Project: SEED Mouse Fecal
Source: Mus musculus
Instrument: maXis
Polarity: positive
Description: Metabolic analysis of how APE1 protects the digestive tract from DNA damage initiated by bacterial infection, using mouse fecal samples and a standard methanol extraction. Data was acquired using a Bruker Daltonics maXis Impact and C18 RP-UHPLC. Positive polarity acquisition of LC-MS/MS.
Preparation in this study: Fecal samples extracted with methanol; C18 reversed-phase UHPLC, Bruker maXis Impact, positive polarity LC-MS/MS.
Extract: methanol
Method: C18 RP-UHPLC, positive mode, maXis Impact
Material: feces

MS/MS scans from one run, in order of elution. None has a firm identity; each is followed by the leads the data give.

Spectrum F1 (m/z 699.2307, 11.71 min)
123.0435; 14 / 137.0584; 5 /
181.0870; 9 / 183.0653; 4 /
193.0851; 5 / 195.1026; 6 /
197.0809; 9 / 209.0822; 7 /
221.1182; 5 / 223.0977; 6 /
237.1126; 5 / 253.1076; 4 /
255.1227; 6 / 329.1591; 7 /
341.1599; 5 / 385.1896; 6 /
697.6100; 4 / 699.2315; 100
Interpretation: Tentative formulas, best first: C28H43O20+ (91% of fragment height); C35H39O15+ (91% of fragment height). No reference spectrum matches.

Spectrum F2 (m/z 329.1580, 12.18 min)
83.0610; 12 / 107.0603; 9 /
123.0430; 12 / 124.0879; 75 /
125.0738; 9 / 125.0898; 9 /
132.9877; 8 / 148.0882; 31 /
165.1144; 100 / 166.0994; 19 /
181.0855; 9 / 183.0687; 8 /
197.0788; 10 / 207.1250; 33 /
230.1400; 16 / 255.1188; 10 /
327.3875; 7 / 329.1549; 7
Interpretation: By mass alone: 83.0610 C4H7N2+. Formula: undetermined. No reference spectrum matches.

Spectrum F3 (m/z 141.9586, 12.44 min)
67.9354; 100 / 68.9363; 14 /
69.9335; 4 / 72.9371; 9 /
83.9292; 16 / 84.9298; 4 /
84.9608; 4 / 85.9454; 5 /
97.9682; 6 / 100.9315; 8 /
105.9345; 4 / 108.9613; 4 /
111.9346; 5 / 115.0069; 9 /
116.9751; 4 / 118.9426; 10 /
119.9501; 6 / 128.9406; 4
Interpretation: Likely inorganic or metal-containing ion.
